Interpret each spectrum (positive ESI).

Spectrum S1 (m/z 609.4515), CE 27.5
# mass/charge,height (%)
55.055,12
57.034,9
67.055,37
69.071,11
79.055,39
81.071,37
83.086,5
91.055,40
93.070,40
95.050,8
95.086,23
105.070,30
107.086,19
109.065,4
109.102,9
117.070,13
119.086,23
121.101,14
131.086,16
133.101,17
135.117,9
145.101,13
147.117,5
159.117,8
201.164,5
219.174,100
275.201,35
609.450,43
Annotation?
Ion formula probably C39H61O5+.
Peaks:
55.055 C4H7+
57.034 C3H5O+
67.055 C5H7+
69.071 C5H9+
79.055 C6H7+
81.071 C6H9+
83.086 C6H11+
91.055 C7H7+
93.070 C7H9+
95.050 C6H7O+
95.086 C7H11+
105.070 C8H9+
107.086 C8H11+
109.065 C7H9O+
109.102 C8H13+
117.070 C9H9+
119.086 C9H11+
121.101 C9H13+
131.086 C10H11+
133.101 C10H13+
135.117 C10H15+
145.101 C11H13+
147.117 C11H15+
159.117 C12H15+
201.164 C15H21+
219.174 C15H23O+
275.201 C18H27O2+
609.450 C39H61O5+ precursor

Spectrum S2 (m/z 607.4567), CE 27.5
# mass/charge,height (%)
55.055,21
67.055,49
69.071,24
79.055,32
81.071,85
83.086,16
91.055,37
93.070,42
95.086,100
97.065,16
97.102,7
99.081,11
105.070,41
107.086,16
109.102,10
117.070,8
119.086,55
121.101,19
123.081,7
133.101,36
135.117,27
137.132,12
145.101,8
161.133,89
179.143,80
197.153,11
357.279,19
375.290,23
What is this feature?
By mass alone: 161.133 C12H17+, 145.101 C11H13+, 137.132 C10H17+, 135.117 C10H15+, 133.101 C10H13+, 123.081 C8H11O+, 121.101 C9H13+, 119.086 C9H11+, 117.070 C9H9+, 109.102 C8H13+, 107.086 C8H11+, 105.070 C8H9+, 99.081 C6H11O+, 97.102 C7H13+, 97.065 C6H9O+, 95.086 C7H11+, 93.070 C7H9+, 91.055 C7H7+. Often a marker: 91.055 (benzyl or tropylium); isomers are possible.

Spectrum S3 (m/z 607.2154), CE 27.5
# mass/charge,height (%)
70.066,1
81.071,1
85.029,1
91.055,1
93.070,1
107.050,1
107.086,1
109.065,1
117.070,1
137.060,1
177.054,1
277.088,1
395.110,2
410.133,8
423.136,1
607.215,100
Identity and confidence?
Likely formula C31H36O11 ([M+Na]+, ion C31H36NaO11+). Class: Furanoid lignans. Confidence 0.96.
Ranked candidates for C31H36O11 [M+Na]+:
21% buddlenol B, COc1cc(C(O)C(CO)Oc2c(OC)cc(C3Oc4c(OC)cc(C=CCO)cc4C3CO)cc2OC)ccc1O
17% Hedyotol C, COc1cc(C(O)C(CO)Oc2c(OC)cc(C3OCC4C(c5ccc(O)c(OC)c5)OCC34)cc2OC)ccc1O
4% COc1ccc(C(O)C(CO)Oc2c(OC)cc(C3OCC4C(c5ccc(O)c(OC)c5)OCC34)cc2OC)cc1O
4% Ficusesquilignan A, COc1cc(C(O)C(CO)Oc2ccc(C3OCC4C(c5cc(OC)c(O)c(OC)c5)OCC34)cc2OC)ccc1O
54% none of these
Peaks:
81.071 C6H9+
85.029 C4H5O2+
91.055 C7H7+
93.070 C7H9+
107.050 C7H7O+
107.086 C8H11+
109.065 C7H9O+
117.070 C9H9+
137.060 C8H9O2+
177.054 C10H9O3+
395.110 C20H20NaO7+
410.133 C21H23NaO7+•
607.215 C31H36NaO11+ precursor

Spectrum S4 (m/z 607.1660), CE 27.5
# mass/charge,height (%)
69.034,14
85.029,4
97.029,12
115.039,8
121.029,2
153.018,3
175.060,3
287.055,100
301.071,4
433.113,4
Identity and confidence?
[M+H]+ of C28H30O15; a weak lead is CC(=O)OC1C(CO)OC(Oc2c(-c3ccc(O)cc3)oc3cc(OC4OC(C)C(O)C(O)C4O)cc(O)c3c2=O)C1O or something close to it. Class: Flavonoids. Confidence 0.52.
Peaks:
69.034 C4H5O+
85.029 C4H5O2+
97.029 C5H5O2+
115.039 C5H7O3+
287.055 C15H11O6+
433.113 C21H21O10+ loss of C7H10O5

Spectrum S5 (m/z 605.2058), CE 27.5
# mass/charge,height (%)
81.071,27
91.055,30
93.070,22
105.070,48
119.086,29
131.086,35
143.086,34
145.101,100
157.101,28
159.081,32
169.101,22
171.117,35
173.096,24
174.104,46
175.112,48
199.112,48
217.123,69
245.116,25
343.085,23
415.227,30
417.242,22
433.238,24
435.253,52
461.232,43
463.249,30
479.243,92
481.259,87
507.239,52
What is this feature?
By mass alone: 171.117 C13H15+, 169.101 C13H13+, 157.101 C12H13+, 145.101 C11H13+, 143.086 C11H11+, 131.086 C10H11+, 119.086 C9H11+, 105.070 C8H9+, 93.070 C7H9+, 91.055 C7H7+. Often a marker: 91.055 (benzyl or tropylium); isomers are possible. Candidate ion formulas, none certain: C30H39O9P2+ (100% of fragment height).

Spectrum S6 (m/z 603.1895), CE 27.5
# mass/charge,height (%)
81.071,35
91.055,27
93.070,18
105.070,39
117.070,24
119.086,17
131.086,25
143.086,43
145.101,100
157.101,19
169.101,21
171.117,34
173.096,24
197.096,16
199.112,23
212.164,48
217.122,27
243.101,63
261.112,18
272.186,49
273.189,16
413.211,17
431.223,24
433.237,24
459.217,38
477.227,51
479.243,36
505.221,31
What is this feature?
By mass alone: 171.117 C13H15+, 157.101 C12H13+, 145.101 C11H13+, 143.086 C11H11+, 131.086 C10H11+, 119.086 C9H11+, 117.070 C9H9+, 105.070 C8H9+, 93.070 C7H9+, 91.055 C7H7+. Often a marker: 91.055 (benzyl or tropylium); isomers are possible.

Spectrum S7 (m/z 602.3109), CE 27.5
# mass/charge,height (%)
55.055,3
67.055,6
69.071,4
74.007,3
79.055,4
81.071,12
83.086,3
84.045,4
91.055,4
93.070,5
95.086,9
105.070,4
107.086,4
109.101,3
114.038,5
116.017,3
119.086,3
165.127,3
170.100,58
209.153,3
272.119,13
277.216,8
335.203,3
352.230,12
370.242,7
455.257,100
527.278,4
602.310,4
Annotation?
By mass alone: 95.086 C7H11+, 93.070 C7H9+.

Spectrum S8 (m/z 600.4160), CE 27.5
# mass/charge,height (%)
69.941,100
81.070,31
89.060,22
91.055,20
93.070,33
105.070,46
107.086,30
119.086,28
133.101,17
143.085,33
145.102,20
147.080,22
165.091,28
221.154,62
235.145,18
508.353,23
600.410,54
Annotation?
By mass alone: 145.102 C11H13+, 119.086 C9H11+, 107.086 C8H11+, 105.070 C8H9+, 93.070 C7H9+, 91.055 C7H7+, 89.060 C4H9O2+, 81.070 C6H9+. Often a marker: 91.055 (benzyl or tropylium), 89.060 (polyethylene glycol unit); isomers are possible.

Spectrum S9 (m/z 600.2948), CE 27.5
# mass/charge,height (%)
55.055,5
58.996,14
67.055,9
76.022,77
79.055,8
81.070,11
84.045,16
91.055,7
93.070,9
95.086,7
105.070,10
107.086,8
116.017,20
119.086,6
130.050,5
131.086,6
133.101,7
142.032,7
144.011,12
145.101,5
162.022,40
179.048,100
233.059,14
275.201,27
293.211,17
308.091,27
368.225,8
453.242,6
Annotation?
Ion formula probably C28H46N3O9S+. Class: Carboxylic acids and derivatives. Confidence 0.86.
Peaks:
55.055 C4H7+
58.996 C2H3S+
67.055 C5H7+
76.022 C2H6NS+
79.055 C6H7+
81.070 C6H9+
84.045 C4H6NO+
91.055 C7H7+
93.070 C7H9+
95.086 C7H11+
105.070 C8H9+
107.086 C8H11+
116.017 C4H6NOS+
119.086 C9H11+
130.050 C5H8NO3+
131.086 C10H11+
133.101 C10H13+
142.032 C6H8NOS+
144.011 C5H6NO2S+
145.101 C11H13+
162.022 C5H8NO3S+
179.048 C5H11N2O3S+
233.059 C8H13N2O4S+
275.201 C18H27O2+
293.211 C16H27N3O2+•
308.091 C10H18N3O6S+
453.242 C23H37N2O5S+ loss of C5H9NO4

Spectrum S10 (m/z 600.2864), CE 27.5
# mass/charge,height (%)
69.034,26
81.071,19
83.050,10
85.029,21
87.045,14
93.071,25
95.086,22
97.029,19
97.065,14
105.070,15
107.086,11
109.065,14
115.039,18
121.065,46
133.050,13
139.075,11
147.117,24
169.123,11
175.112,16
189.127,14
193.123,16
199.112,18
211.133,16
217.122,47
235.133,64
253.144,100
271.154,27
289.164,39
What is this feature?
Candidate ion formulas, none certain: C25H46NO15+ (87% of fragment height). Top candidate: [M+NH4]+ of C25H42O15. Assuming C25H46NO15+: assigned ions: 289.164 C14H25O6+, 271.154 C14H23O5+, 253.144 C14H21O4+, 235.133 C14H19O3+, 217.122 C14H17O2+, 211.133 C12H19O3+, 199.112 C14H15O+, 193.123 C12H17O2+, 189.127 C13H17O+, 175.112 C12H15O+, 169.123 C10H17O2+, 147.117 C11H15+, 139.075 C8H11O2+, 133.050 C5H9O4+, 121.065 C8H9O+, 115.039 C5H7O3+, 109.065 C7H9O+, 107.086 C8H11+, 105.070 C8H9+, 97.065 C6H9O+, 97.029 C5H5O2+, 95.086 C7H11+, 93.071 C7H9+, 87.045 C4H7O2+, 85.029 C4H5O2+, 83.050 C5H7O+, 81.071 C6H9+, 69.034 C4H5O+.

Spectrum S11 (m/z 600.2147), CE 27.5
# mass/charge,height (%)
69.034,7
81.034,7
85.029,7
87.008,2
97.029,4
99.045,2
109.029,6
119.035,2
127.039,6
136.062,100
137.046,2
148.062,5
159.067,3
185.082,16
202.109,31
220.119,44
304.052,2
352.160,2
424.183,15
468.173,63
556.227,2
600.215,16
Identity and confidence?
Losses from the precursor: C5H8O4 to 468.173, C6H8O6 to 424.183. By mass alone: 136.062 C5H6N5+, 127.039 C6H7O3+, 109.029 C6H5O2+, 85.029 C4H5O2+. Often a marker: 136.062 (protonated adenine); isomers are possible. Candidate ion formulas, none certain: C24H34N5O13+ (92% of fragment height).

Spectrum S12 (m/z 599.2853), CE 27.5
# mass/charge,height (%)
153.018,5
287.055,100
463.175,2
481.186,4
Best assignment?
Ion formula probably C33H43O10+. Confidence 0.72.
Peaks:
153.018 C7H5O4+
287.055 C15H11O6+
481.186 C27H29O8+ loss of C6H14O2

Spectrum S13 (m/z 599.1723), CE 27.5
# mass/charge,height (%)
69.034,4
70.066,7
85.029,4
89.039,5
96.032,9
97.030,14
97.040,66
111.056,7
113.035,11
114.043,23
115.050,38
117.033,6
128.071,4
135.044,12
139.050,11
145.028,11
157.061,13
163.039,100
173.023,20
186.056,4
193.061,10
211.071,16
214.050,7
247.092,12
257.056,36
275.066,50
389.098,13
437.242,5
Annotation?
Losses from the precursor: C12H20O10 to 275.066. By mass alone: 157.061 C6H9N2O3+, 139.050 C6H7N2O2+, 117.033 C8H5O+, 115.050 C4H7N2O2+, 113.035 C4H5N2O2+, 111.056 C5H7N2O+, 97.040 C4H5N2O+. Candidate ion formulas, none certain: C25H31N2O15+ (93% of fragment height).

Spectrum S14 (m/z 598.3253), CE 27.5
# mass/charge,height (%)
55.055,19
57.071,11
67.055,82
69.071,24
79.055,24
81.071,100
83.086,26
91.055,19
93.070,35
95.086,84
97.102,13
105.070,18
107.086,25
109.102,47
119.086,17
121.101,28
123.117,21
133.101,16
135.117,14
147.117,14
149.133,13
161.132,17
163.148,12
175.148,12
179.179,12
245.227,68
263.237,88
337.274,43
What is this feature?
Tentatively the lipid SQMG 18:2 (C27H48O11S, [M+NH4]+). Confidence 0.57.
Peaks:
55.055 C4H7+
57.071 C4H9+
67.055 C5H7+
69.071 C5H9+
79.055 C6H7+
81.071 C6H9+
83.086 C6H11+
91.055 C7H7+
93.070 C7H9+
95.086 C7H11+
97.102 C7H13+
105.070 C8H9+
107.086 C8H11+
109.102 C8H13+
119.086 C9H11+
121.101 C9H13+
123.117 C9H15+
133.101 C10H13+
135.117 C10H15+
147.117 C11H15+
149.133 C11H17+
161.132 C12H17+
163.148 C12H19+
175.148 C13H19+
179.179 C13H23+
245.227 C18H29+
263.237 C18H31O+
337.274 C21H37O3+

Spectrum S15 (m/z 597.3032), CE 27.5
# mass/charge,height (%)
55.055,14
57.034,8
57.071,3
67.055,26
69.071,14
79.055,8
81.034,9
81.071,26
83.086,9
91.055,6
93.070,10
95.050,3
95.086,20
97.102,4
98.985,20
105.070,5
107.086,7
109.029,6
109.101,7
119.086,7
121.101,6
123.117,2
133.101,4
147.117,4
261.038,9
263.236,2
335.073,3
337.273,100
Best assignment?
Tentatively the lipid LPI 18:2 (C27H49O12P, [M+H]+). Confidence 0.59.
Peaks:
55.055 C4H7+
57.034 C3H5O+
67.055 C5H7+
69.071 C5H9+
79.055 C6H7+
81.034 C5H5O+
81.071 C6H9+
83.086 C6H11+
91.055 C7H7+
93.070 C7H9+
95.086 C7H11+
97.102 C7H13+
98.985 H4O4P+
105.070 C8H9+
107.086 C8H11+
109.029 C6H5O2+
109.101 C8H13+
119.086 C9H11+
121.101 C9H13+
133.101 C10H13+
261.038 C6H14O9P+
337.273 C21H37O3+

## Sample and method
Species named by the depositors: Taraxacum mongolicum
Acquired on: Q Exactive
Data set: Reference metabolome of Taraxacum mongolicum, several tissues, redundant spectra removed
